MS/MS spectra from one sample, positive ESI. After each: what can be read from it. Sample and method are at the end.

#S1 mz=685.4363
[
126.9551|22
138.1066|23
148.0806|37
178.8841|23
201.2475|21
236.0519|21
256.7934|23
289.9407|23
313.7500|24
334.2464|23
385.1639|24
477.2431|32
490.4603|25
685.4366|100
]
Ion formula C42H63NaO4P+; adduct and structure open. This ion alone may not settle the call. Some main peaks are unassigned, so the spectrum may be mixed. Retention 1075 s.

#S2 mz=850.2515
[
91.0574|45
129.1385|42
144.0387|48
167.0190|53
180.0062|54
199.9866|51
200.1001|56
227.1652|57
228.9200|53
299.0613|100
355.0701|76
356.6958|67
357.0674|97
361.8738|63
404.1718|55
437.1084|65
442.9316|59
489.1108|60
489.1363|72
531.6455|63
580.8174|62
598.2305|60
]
Likely siloxane background ion. This scan alone may not settle the call. Retention 1080 s.

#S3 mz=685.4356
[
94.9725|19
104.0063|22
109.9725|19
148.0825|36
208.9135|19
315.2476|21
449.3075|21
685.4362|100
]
Ion formula C42H63NaO4P+; adduct and structure open. This ion alone may not settle the call. Retention 1114 s.

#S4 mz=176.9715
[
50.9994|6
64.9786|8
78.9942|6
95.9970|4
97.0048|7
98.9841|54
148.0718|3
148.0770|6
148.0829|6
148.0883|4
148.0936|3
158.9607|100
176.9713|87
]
Tentatively Medronic acid, O=P(O)(O)CP(=O)(O)O or a related isomer (CH6O6P2, [M+H]+). Retention 1156 s.
Assigned peaks: m/z 97.0048 CH6O3P+ (loss of HPO3); m/z 158.9607 CH5O5P2+ (loss of H2O); m/z 176.9713 CH7O6P2+ precursor
Chance of each structure for CH6O6P2 [M+H]+: Medronic acid, O=P(O)(O)CP(=O)(O)O (47%); not listed (53%)

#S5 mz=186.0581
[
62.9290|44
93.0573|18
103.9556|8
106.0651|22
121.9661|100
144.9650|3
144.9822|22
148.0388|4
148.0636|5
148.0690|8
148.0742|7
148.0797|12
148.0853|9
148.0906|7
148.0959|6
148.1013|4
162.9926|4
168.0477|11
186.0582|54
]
Likely metal adduct ion. Retention 1086 s.

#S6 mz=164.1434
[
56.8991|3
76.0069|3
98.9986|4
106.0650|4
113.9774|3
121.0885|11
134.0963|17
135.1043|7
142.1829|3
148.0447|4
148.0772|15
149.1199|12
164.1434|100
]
Ion formula C11H18N+; adduct and structure open. This scan alone may not settle the call. Retention 1127 s.

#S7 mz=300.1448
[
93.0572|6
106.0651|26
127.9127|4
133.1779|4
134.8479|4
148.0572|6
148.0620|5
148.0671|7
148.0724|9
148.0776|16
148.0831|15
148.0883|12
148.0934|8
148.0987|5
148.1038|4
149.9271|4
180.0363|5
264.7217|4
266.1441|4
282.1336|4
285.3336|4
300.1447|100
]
Mass differences fit H2O to 282.1336. Fragments with one fitting formula: 106.0651 C7H8N+. Retention 1130 s.

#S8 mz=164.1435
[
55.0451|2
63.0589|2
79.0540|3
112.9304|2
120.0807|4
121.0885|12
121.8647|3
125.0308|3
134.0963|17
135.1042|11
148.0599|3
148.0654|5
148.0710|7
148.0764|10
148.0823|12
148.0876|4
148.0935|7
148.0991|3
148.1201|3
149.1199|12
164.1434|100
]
Ion formula C11H18N+; adduct and structure open. This scan alone may not settle the call. Retention 1079 s.

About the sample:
Instrument: Orbitrap Fusion Lumos
Preparation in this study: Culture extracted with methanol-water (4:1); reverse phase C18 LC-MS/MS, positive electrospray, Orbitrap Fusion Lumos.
Extract: methanol-water (4:1)
Genotype: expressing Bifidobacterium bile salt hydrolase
Run type: medium control
Strain: BL21(DE3)
Method: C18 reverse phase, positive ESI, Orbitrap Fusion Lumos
Material: bacterial culture
Bile acid set: conjugated (TG)
Data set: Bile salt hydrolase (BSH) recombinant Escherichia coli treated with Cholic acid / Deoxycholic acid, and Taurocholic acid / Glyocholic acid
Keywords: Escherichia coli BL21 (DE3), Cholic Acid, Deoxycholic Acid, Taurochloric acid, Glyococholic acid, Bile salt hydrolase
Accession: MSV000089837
